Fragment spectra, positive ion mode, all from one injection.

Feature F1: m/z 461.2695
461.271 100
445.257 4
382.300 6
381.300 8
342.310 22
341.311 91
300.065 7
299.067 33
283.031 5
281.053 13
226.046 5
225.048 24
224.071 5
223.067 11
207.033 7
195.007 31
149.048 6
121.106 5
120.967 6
Composition C21H43NaO7P+; not identified further. tR 7.7 min.

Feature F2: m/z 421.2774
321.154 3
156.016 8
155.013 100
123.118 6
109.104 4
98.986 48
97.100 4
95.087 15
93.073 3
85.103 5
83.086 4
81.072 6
Ion formula probably C21H42O6P+. This scan alone may not settle the call. tR 7.8 min.

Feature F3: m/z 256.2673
256.268 100 C16H34NO+ precursor
149.133 5
135.121 6
102.090 8 C5H12NO+
95.089 4
93.070 5 C7H9+
88.077 15 C4H10NO+
Ion formula probably C16H34NO+. This scan alone may not settle the call. Confidence 0.83. tR 7.9 min.
Chance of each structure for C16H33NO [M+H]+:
  Palmitamide, CCCCCCCCCCCCCCCC(N)=O: 20%
  other: 80%

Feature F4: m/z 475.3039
419.403 7
419.236 6 C24H36O4P+ (loss of C4H8)
374.350 9
364.180 24
363.176 76 C20H28O4P+
353.360 5
352.362 5
313.279 4
308.114 17
307.114 100 C16H20O4P+
252.054 6
251.049 97
126.054 8
Ion C28H44O4P+, likely [M+H]+ of C28H43O4P; structure open. Confidence 0.89. tR 7.9 min.
Chance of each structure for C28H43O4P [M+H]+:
  bis(2,4-ditert-butylphenyl) hydrogen phosphate, CC(C)(C)c1ccc(OP(=O)(O)Oc2ccc(C(C)(C)C)cc2C(C)(C)C)c(C(C)(C)C)c1: 30%
  bis(2,6-ditert-butylphenyl) hydrogen phosphate, CC(C)(C)c1cccc(C(C)(C)C)c1OP(=O)(O)Oc1c(C(C)(C)C)cccc1C(C)(C)C: 7%
  CC(C)(C)CC(C)(C)c1ccc(OP(=O)(O)Oc2ccc(C(C)(C)CC(C)(C)C)cc2)cc1: 4%
  bis(3,5-ditert-butylphenyl) hydrogen phosphate, CC(C)(C)c1cc(OP(=O)(O)Oc2cc(C(C)(C)C)cc(C(C)(C)C)c2)cc(C(C)(C)C)c1: 3%
  other: 56%

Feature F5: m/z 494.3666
494.366 11 C25H53NO6P+ precursor
477.356 3
476.358 5
420.328 7 C22H47NO4P+ (loss of C3H6O2)
341.367 6
340.363 21 C22H46NO+
323.355 26
322.352 100 C22H44N+
155.012 7
140.069 4
98.986 6 H4O4P+
Probably LPE O-20:1, C25H52NO6P, as [M+H]+. This scan alone may not settle the call. Confidence 0.85. tR 8.0 min.

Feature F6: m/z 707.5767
568.565 5
567.560 29
566.557 65 C36H72NO3+
565.545 28
564.542 72
548.543 3
340.326 7 C21H42NO2+
322.316 4
298.314 4 C19H40NO+
186.080 10
185.079 22
184.076 100
Ion formula probably C38H80N2O7P+. Confidence 0.60. tR 8.1 min.

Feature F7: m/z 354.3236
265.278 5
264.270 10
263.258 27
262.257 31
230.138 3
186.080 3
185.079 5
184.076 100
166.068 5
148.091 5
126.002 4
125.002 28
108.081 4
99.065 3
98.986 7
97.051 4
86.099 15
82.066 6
Neutral losses: C3H9NO2 to 263.258. Low-mass fragments fit 82.066 C5H8N+. tR 8.1 min.

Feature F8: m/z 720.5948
720.599 4 C40H83NO7P+ precursor
665.475 5
664.475 21
542.495 5
541.485 6
540.481 29
282.285 4
185.079 6
184.076 100
146.984 6 C4H4O4P+
Ion C40H83NO7P+, likely [M+H]+ of C40H82NO7P; structure open. This scan alone may not settle the call. Confidence 0.85. tR 8.2 min.

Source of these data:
Organism or sample type: Homo sapiens
Acquired on: maXis
Study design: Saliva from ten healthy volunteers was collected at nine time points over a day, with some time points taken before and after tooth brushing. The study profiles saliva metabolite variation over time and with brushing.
Sample: treatment: after tooth brushing; material: saliva; time: time point 9; extract: methanol
Title: SEED - Saliva Metabolomics
Tags: SEED, Saliva
